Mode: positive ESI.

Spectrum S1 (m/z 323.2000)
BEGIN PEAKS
m/z=71.0497; relInt=4; label=C4H7O+
m/z=74.9905; relInt=8
m/z=79.0545; relInt=5; label=C6H7+
m/z=83.0497; relInt=20; label=C5H7O+
m/z=84.0815; relInt=65; label=C5H10N+
m/z=107.0501; relInt=60; label=C7H7O+
m/z=129.1035; relInt=48; label=C6H13N2O+
m/z=130.0875; relInt=27; label=C6H12NO2+
m/z=131.0538; relInt=42
m/z=147.1139; relInt=15; label=C6H15N2O2+
m/z=154.1241; relInt=7; label=C9H16NO+
m/z=193.1101; relInt=25
m/z=199.1452; relInt=4; label=C10H19N2O2+
m/z=202.1085; relInt=4; label=C9H16NO4+
m/z=217.1566; relInt=100; label=C10H21N2O3+
m/z=323.1984; relInt=35; label=C17H27N2O4+ precursor
END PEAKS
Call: Ion C17H27N2O4+, likely [M+H]+ of C17H26N2O4; structure open. Likely class: Carboxylic acids and derivatives. This scan alone may not settle the call. tR 231 s.
Possible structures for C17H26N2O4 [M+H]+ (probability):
0.16 CCCC(=O)NC(CCCCNCc1ccccc1O)C(=O)O (in silico)
0.84 something else

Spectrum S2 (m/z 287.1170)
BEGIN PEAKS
m/z=97.8935; relInt=2
m/z=121.1019; relInt=2
m/z=172.0883; relInt=33; label=C10H10N3+
m/z=173.1088; relInt=14; label=C11H13N2+
m/z=198.0680; relInt=4; label=C11H8N3O+ (C3H7NO2 lost)
m/z=200.0831; relInt=3; label=C11H10N3O+ (C3H5NO2 lost)
m/z=216.0785; relInt=10; label=C11H10N3O2+ (C3H5NO lost)
m/z=216.1147; relInt=5; label=C12H14N3O+ (C2HNO2 lost)
m/z=243.0894; relInt=28; label=C12H11N4O2+ (C2H4O lost)
m/z=244.1102; relInt=8; label=C13H14N3O2+ (HNCO lost)
m/z=257.1617; relInt=3
m/z=287.1163; relInt=100; label=C14H15N4O3+ precursor
END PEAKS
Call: [M+H]+ of C14H14N4O3, probably 10-(2-hydroxyethyl)-7,8-dimethylbenzo[g]pteridine-2,4-dione, Cc1cc2nc3c(=O)[nH]c(=O)nc-3n(CCO)c2cc1C. Likely class: Pteridines and derivatives. tR 245 s.
Possible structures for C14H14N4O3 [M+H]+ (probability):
0.75 10-(2-hydroxyethyl)-7,8-dimethylbenzo[g]pteridine-2,4-dione, Cc1cc2nc3c(=O)[nH]c(=O)nc-3n(CCO)c2cc1C
0.25 something else

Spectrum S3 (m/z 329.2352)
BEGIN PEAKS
m/z=55.0187; relInt=26; label=C3H3O+
m/z=55.0551; relInt=18; label=C4H7+
m/z=57.0342; relInt=21; label=C3H5O+
m/z=67.0549; relInt=29; label=C5H7+
m/z=69.0705; relInt=23; label=C5H9+
m/z=71.0498; relInt=14; label=C4H7O+
m/z=79.0548; relInt=29; label=C6H7+
m/z=81.0706; relInt=52; label=C6H9+
m/z=83.0500; relInt=17; label=C5H7O+
m/z=83.0861; relInt=9; label=C6H11+
m/z=91.0550; relInt=26; label=C7H7+
m/z=93.0706; relInt=30; label=C7H9+
m/z=95.0863; relInt=28; label=C7H11+
m/z=97.0658; relInt=18; label=C6H9O+
m/z=97.1019; relInt=15; label=C7H13+
m/z=99.0815; relInt=16; label=C6H11O+
m/z=105.0710; relInt=19; label=C8H9+
m/z=107.0865; relInt=27; label=C8H11+
m/z=109.0657; relInt=14; label=C7H9O+
m/z=109.1026; relInt=16; label=C8H13+
m/z=111.0816; relInt=13; label=C7H11O+
m/z=119.0866; relInt=21; label=C9H11+
m/z=121.1020; relInt=21; label=C9H13+
m/z=123.0817; relInt=16; label=C8H11O+
m/z=125.0972; relInt=100; label=C8H13O+
m/z=131.0867; relInt=12; label=C10H11+
m/z=133.1021; relInt=11; label=C10H13+
m/z=139.1127; relInt=9; label=C9H15O+
m/z=145.1024; relInt=13; label=C11H13+
m/z=147.1182; relInt=11; label=C11H15+
m/z=159.1184; relInt=11; label=C12H15+
m/z=221.1552; relInt=9
m/z=257.1920; relInt=10; label=C18H25O+ (H8O4 lost)
m/z=275.2027; relInt=65; label=C18H27O2+ (3 H2O lost)
m/z=293.2133; relInt=56; label=C18H29O3+ (2 H2O lost)
m/z=311.2241; relInt=15; label=C18H31O4+ (H2O lost)
END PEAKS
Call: Ion C18H33O5+, likely [M+H]+ of C18H32O5; structure open. This scan alone may not settle the call. tR 297 s.

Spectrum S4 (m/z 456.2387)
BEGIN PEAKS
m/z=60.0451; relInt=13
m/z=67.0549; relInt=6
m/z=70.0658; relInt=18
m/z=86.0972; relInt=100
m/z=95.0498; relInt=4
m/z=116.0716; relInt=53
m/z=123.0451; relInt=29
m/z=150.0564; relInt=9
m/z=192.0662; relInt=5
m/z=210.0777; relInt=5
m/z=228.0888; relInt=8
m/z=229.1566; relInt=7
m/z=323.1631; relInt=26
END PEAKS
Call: Low-mass fragments fit 116.0716 C5H10NO2+, 86.0972 C5H12N+, 70.0658 C4H8N+, 60.0451 C2H6NO+. Formula candidates: C19H39NO9P+ (score 0.14, explains 91%); C26H34NO6+ (score 0.10, explains 91%). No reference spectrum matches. tR 268 s.

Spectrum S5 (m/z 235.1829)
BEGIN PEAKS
m/z=76.0223; relInt=11
m/z=86.0971; relInt=100; label=C5H12N+
m/z=132.1033; relInt=10
m/z=235.1830; relInt=18; label=C14H23N2O+ precursor
END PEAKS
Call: Ion C14H23N2O+, likely [M+H]+ of C14H22N2O; structure open. This scan alone may not settle the call. tR 201 s.

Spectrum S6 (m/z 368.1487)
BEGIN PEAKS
m/z=70.0293; relInt=10; label=C3H4NO+
m/z=70.0657; relInt=81; label=C4H8N+
m/z=72.0813; relInt=8; label=C4H10N+
m/z=74.0604; relInt=9; label=C3H8NO+
m/z=77.0689; relInt=6
m/z=79.9816; relInt=5
m/z=84.0453; relInt=8; label=C4H6NO+
m/z=84.0817; relInt=7; label=C5H10N+
m/z=86.0973; relInt=11; label=C5H12N+
m/z=87.0560; relInt=14; label=C3H7N2O+
m/z=105.0708; relInt=13; label=C8H9+
m/z=107.0500; relInt=11; label=C7H7O+
m/z=116.0716; relInt=100; label=C5H10NO2+
m/z=120.0817; relInt=15; label=C8H10N+
m/z=121.0294; relInt=35; label=C7H5O2+
m/z=130.0875; relInt=12; label=C6H12NO2+
m/z=133.0660; relInt=84; label=C9H9O+
m/z=136.0768; relInt=7; label=C8H10NO+
m/z=140.0722; relInt=6; label=C7H10NO2+
m/z=149.0612; relInt=7; label=C9H9O2+
m/z=175.1099; relInt=7; label=C7H15N2O3+
m/z=177.0562; relInt=14; label=C10H9O3+
m/z=190.0518; relInt=7; label=C10H8NO3+
m/z=190.9527; relInt=6
m/z=195.0661; relInt=7; label=C10H11O4+
m/z=196.0621; relInt=60; label=C9H10NO4+
m/z=203.1028; relInt=11; label=C8H15N2O4+
m/z=279.1036; relInt=13
m/z=297.1135; relInt=12
m/z=351.1211; relInt=47; label=C16H19N2O7+ (NH3 lost)
END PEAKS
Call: Ion C16H22N3O7+, likely [M+H]+ of C16H21N3O7; structure open. tR 209 s.

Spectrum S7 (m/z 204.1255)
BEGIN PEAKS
m/z=79.0549; relInt=5; label=C6H7+
m/z=81.0706; relInt=28; label=C6H9+
m/z=99.0813; relInt=5; label=C6H11O+
m/z=109.0658; relInt=100; label=C7H9O+ (C2H9NO3 lost)
m/z=111.0450; relInt=7; label=C6H7O2+ (C3H11NO2 lost)
m/z=123.0814; relInt=24; label=C8H11O+ (CH7NO3 lost)
m/z=127.0765; relInt=7; label=C7H11O2+ (C2H7NO2 lost)
m/z=141.0921; relInt=13; label=C8H13O2+ (CH5NO2 lost)
m/z=169.0874; relInt=78; label=C9H13O3+ (H2O + NH3 lost)
m/z=187.0979; relInt=8; label=C9H15O4+ (NH3 lost)
END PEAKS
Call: Ion C9H18NO4+, likely [M+NH4]+ of C9H14O4; structure open. This scan alone may not settle the call. tR 212 s.

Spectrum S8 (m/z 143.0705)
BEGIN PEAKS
m/z=53.0388; relInt=5; label=C4H5+ (C3H6O3 lost)
m/z=55.0182; relInt=6; label=C3H3O+ (C4H8O2 lost)
m/z=55.0545; relInt=21; label=C4H7+ (C3H4O3 lost)
m/z=56.9425; relInt=5
m/z=59.0495; relInt=6; label=C3H7O+ (C4H4O2 lost)
m/z=65.9371; relInt=4
m/z=69.0338; relInt=8; label=C4H5O+ (C3H6O2 lost)
m/z=69.0701; relInt=9; label=C5H9+ (C2H2O3 lost)
m/z=72.0807; relInt=6
m/z=76.8781; relInt=5
m/z=79.0543; relInt=9; label=C6H7+ (CH2O2 + H2O lost)
m/z=83.0127; relInt=100; label=C4H3O2+ (C3H8O lost)
m/z=84.9598; relInt=17
m/z=88.8600; relInt=5
m/z=96.0201; relInt=5
m/z=97.0283; relInt=14; label=C5H5O2+ (C2H6O lost)
m/z=97.0648; relInt=15; label=C6H9O+ (CH2O2 lost)
m/z=97.1011; relInt=15
m/z=98.0601; relInt=13
m/z=100.1119; relInt=7
m/z=106.1339; relInt=5
m/z=107.0491; relInt=5; label=C7H7O+ (2 H2O lost)
m/z=107.0860; relInt=5
m/z=114.1154; relInt=7
m/z=116.9718; relInt=16
m/z=117.9800; relInt=7
m/z=118.9675; relInt=9
m/z=120.0236; relInt=14
m/z=125.0233; relInt=14
m/z=125.0598; relInt=58; label=C7H9O2+ (H2O lost)
m/z=125.0966; relInt=6
m/z=128.9508; relInt=10
m/z=143.0703; relInt=24; label=C7H11O3+ precursor
END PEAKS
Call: Ion C7H11O3+, likely [M+H]+ of C7H10O3; structure open. tR 88 s.

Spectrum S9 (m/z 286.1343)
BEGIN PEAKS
m/z=67.0549; relInt=10; label=C5H7+
m/z=70.0658; relInt=17
m/z=71.0498; relInt=5; label=C4H7O+
m/z=81.0705; relInt=30; label=C6H9+
m/z=84.0811; relInt=8
m/z=86.0975; relInt=8
m/z=96.8786; relInt=6
m/z=107.0505; relInt=6; label=C7H7O+
m/z=109.0408; relInt=7
m/z=123.1180; relInt=32; label=C9H15+
m/z=141.1288; relInt=10; label=C9H17O+
m/z=169.1010; relInt=6
m/z=231.2618; relInt=6
m/z=233.0852; relInt=14; label=C10H17O4S+ (2 H2O + NH3 lost)
m/z=251.0968; relInt=100; label=C10H19O5S+ (H2O + NH3 lost)
m/z=254.1241; relInt=6
END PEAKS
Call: Ion formula probably C10H24NO6S+. tR 206 s.

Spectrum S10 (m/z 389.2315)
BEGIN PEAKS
m/z=56.0503; relInt=4; label=C3H6N+
m/z=70.0658; relInt=20; label=C4H8N+
m/z=72.0814; relInt=16; label=C4H10N+
m/z=82.0658; relInt=22; label=C5H8N+
m/z=84.0815; relInt=100; label=C5H10N+
m/z=86.0970; relInt=12; label=C5H12N+
m/z=96.0811; relInt=5; label=C6H10N+
m/z=98.0975; relInt=22; label=C6H12N+
m/z=114.0928; relInt=5; label=C6H12NO+
m/z=128.0717; relInt=38; label=C6H10NO2+
m/z=130.0875; relInt=28; label=C6H12NO2+
m/z=140.0719; relInt=5; label=C7H10NO2+
m/z=142.0875; relInt=18; label=C7H12NO2+
m/z=175.1208; relInt=7
m/z=189.1261; relInt=4; label=C8H17N2O3+
m/z=201.1245; relInt=6; label=C9H17N2O3+
m/z=203.1041; relInt=34; label=C8H15N2O4+
m/z=225.9193; relInt=4
m/z=389.2312; relInt=56; label=C18H33N2O7+ precursor
END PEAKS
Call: Ion C18H33N2O7+, likely [M+H]+ of C18H32N2O7; structure open. This scan alone may not settle the call. tR 213 s.

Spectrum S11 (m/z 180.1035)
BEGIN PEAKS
m/z=107.0738; relInt=3
m/z=120.0818; relInt=29; label=C8H10N+ (C2H4O2 lost)
m/z=121.0897; relInt=22
m/z=134.0975; relInt=2; label=C9H12N+ (CH2O2 lost)
m/z=138.0924; relInt=2; label=C8H12NO+ (C2H2O lost)
m/z=162.0924; relInt=7; label=C10H12NO+ (H2O lost)
m/z=180.1034; relInt=100; label=C10H14NO2+ precursor
END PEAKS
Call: Ion C10H14NO2+, likely [M+H]+ of C10H13NO2; structure open. Likely class: Pyridines and derivatives. tR 313 s.

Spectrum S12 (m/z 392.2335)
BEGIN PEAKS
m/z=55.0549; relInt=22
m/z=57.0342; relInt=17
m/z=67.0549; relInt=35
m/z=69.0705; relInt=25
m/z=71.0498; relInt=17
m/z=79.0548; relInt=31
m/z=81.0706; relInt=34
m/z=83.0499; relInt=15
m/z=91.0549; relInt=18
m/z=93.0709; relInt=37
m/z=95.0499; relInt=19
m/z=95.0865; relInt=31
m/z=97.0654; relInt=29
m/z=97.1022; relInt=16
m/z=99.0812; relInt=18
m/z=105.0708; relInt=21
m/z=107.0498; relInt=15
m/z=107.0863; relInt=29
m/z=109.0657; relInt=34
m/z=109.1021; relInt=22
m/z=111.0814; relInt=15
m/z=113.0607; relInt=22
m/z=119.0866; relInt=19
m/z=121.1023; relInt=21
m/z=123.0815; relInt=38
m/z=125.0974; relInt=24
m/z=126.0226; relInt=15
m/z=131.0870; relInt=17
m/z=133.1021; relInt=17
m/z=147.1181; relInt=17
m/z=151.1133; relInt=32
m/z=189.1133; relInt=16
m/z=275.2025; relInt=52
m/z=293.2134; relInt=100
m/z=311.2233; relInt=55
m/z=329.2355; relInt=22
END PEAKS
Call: Low-mass fragments fit 97.1022 C7H13+, 69.0705 C5H9+, 57.0342 C3H5O+, 55.0549 C4H7+. Formula: undetermined. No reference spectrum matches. tR 295 s.

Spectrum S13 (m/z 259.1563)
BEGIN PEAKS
m/z=55.0185; relInt=11; label=C3H3O+
m/z=55.0550; relInt=72; label=C4H7+
m/z=57.0342; relInt=28; label=C3H5O+
m/z=67.0549; relInt=28; label=C5H7+
m/z=67.1010; relInt=4
m/z=69.0341; relInt=8; label=C4H5O+
m/z=69.0705; relInt=15; label=C5H9+
m/z=79.0549; relInt=21; label=C6H7+
m/z=81.0707; relInt=17; label=C6H9+
m/z=83.0863; relInt=39; label=C6H11+
m/z=93.0706; relInt=7; label=C7H9+
m/z=97.1020; relInt=94; label=C7H13+
m/z=97.9893; relInt=5
m/z=107.0865; relInt=36; label=C8H11+
m/z=111.0815; relInt=7; label=C7H11O+
m/z=113.0601; relInt=7; label=C6H9O2+
m/z=125.0973; relInt=100; label=C8H13O+
m/z=130.1237; relInt=5
m/z=135.0818; relInt=24; label=C9H11O+
m/z=153.0924; relInt=14; label=C9H13O2+
m/z=171.1028; relInt=15; label=C9H15O3+ (C4H8O2 lost)
m/z=189.1141; relInt=50; label=C9H17O4+ (C4H6O lost)
m/z=203.1295; relInt=57; label=C10H19O4+ (C3H4O lost)
m/z=259.1564; relInt=81; label=C13H23O5+ precursor
END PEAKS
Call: Ion C13H23O5+, likely [M+H]+ of C13H22O5; structure open. This scan alone may not settle the call. tR 317 s.
Possible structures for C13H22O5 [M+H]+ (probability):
0.04 COC(=O)CCCCCCCC(=O)OCC1CO1 (in silico)
0.04 9-[(3-methyloxiran-2-yl)methoxy]-9-oxononanoic acid, CC1OC1COC(=O)CCCCCCCC(=O)O
0.03 10-(oxiran-2-ylmethoxy)-10-oxodecanoic acid, O=C(O)CCCCCCCCC(=O)OCC1CO1
0.89 something else

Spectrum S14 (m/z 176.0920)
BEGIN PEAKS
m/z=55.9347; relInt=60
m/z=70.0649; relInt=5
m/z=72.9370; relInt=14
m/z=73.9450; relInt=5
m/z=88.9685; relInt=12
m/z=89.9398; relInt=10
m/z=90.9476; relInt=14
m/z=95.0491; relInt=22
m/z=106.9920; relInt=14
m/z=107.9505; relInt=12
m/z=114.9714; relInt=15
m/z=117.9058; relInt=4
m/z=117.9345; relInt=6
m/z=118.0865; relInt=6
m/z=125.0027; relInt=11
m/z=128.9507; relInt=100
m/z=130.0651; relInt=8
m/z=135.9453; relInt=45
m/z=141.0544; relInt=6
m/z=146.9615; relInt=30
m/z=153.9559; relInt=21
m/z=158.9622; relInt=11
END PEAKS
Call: Ion formula probably C7H14NO4+. Much of the strong signal is not assigned to this ion. tR 84 s.

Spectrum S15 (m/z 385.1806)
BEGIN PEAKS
m/z=70.0659; relInt=50; label=C4H8N+
m/z=70.0695; relInt=7
m/z=72.0814; relInt=11; label=C4H10N+
m/z=83.0611; relInt=14; label=C4H7N2+
m/z=84.0453; relInt=13; label=C4H6NO+
m/z=84.0811; relInt=7; label=C5H10N+
m/z=86.0971; relInt=7; label=C5H12N+
m/z=91.0547; relInt=7; label=C7H7+
m/z=107.0501; relInt=28; label=C7H7O+
m/z=116.0717; relInt=95; label=C5H10NO2+
m/z=119.0501; relInt=9; label=C8H7O+
m/z=120.0822; relInt=6; label=C8H10N+
m/z=136.0769; relInt=99; label=C8H10NO+
m/z=150.0595; relInt=7
m/z=168.0862; relInt=5; label=C5H14NO5+
m/z=229.1566; relInt=7
m/z=242.1193; relInt=7; label=C15H16NO2+
m/z=261.0916; relInt=7
m/z=279.1369; relInt=100
m/z=385.1778; relInt=18; label=C21H25N2O5+ precursor
END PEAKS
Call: Ion C21H25N2O5+, likely [M+H]+ of C21H24N2O5; structure open. This scan alone may not settle the call. tR 237 s.

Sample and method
Source: Mus musculus
Acquired on: Q Exactive
Data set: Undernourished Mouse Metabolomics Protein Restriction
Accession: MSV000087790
